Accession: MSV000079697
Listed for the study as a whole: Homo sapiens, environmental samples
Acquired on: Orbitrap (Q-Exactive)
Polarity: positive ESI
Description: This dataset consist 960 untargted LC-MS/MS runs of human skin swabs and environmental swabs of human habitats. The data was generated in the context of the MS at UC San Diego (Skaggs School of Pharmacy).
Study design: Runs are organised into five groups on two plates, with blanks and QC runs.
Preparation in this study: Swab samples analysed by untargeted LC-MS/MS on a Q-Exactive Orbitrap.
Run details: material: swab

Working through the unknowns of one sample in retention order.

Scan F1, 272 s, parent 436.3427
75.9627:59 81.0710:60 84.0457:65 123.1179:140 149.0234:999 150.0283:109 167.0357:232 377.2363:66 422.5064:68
Ion formula C26H46NO4+; adduct and structure open. A better scan would help confirm this.
Ranked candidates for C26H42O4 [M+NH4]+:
  Dinonyl phthalate, CCCCCCCCCOC(=O)c1ccccc1C(=O)OCCCCCCCCC, p=0.10
  2-octadecoxycarbonylbenzoic acid, CCCCCCCCCCCCCCCCCCOC(=O)c1ccccc1C(=O)O, p=0.06
  bis(2-ethylheptyl) benzene-1,2-dicarboxylate, CCCCCC(CC)COC(=O)c1ccccc1C(=O)OCC(CC)CCCCC, p=0.05
  Octyl decyl phthalate, CCCCCCCCCCOC(=O)c1ccccc1C(=O)OCCCCCCCC, p=0.04
  2-(16-methylheptadecan-7-yloxycarbonyl)benzoic acid, CCCCCCC(CCCCCCCCC(C)C)OC(=O)c1ccccc1C(=O)O, p=0.04
  none of these, p=0.71
Peak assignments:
  81.0710: C6H9+
  149.0234: C8H5O3+

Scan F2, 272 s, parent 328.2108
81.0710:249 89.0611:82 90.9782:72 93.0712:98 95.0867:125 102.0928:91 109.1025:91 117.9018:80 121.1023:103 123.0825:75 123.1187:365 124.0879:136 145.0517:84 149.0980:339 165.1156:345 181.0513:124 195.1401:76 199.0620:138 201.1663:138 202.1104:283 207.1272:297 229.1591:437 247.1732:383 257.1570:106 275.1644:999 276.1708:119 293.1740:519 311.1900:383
Tentative composition C17H30NO5+. A better scan would help confirm this.
Peak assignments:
  81.0710: C6H9+
  95.0867: C7H11+
  121.1023: C9H13+
  165.1156: C10H15NO+•
  229.1591: C16H21O+ (loss of CH9NO4)
  275.1644: C17H23O3+ (loss of 2 H2O + NH3)
  293.1740: C17H25O4+ (loss of H2O + NH3)

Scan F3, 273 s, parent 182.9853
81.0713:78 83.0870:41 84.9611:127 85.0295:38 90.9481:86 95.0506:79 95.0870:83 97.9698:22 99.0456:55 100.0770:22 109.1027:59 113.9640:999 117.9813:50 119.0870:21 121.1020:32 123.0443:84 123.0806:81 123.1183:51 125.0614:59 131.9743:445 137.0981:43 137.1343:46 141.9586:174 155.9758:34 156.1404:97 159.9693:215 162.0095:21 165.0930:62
Reads as inorganic or metal-containing ion.

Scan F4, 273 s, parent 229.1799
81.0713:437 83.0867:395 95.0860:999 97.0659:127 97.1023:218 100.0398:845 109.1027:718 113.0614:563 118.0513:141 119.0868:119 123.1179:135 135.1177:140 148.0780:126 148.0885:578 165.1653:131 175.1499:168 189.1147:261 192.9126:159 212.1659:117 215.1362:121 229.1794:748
Ion formula C13H25O3+; adduct and structure open. A better scan would help confirm this.

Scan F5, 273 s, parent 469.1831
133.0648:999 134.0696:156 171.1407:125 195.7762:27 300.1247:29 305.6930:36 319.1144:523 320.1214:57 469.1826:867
Tentative composition C24H30NaO8+.
Peak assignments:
  133.0648: C9H9O+
  319.1144: C15H20NaO6+
  469.1826: C24H30NaO8+ (precursor)

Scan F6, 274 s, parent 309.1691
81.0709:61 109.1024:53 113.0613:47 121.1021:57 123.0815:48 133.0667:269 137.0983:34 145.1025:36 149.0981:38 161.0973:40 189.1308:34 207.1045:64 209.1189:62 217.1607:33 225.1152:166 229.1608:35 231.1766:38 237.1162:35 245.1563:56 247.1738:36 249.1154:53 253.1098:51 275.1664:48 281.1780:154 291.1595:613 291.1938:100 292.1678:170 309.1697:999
Tentative composition C17H25O5+. The call may need more than this one scan.
Peak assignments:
  81.0709: C6H9+
  109.1024: C8H13+
  121.1021: C9H13+
  123.0815: C8H11O+
  145.1025: C11H13+
  161.0973: C11H13O+
  209.1189: C12H17O3+
  291.1595: C17H23O4+ (loss of H2O)
  292.1678: C17H24O4+•
  309.1697: C17H25O5+ (precursor)

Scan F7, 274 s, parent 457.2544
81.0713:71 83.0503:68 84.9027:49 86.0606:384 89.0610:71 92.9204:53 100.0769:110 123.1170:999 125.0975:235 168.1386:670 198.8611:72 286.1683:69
Tentative composition C25H38NaO6+. Another ion of the same compound would help confirm this.

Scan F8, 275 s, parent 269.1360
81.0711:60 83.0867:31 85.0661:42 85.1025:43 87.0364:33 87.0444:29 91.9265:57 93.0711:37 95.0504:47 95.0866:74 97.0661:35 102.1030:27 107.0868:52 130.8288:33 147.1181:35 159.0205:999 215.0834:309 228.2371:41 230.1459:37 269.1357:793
Tentative composition C12H22NaO5+. Another ion of the same compound would help confirm this. Some main peaks are unassigned, so the spectrum may be mixed.
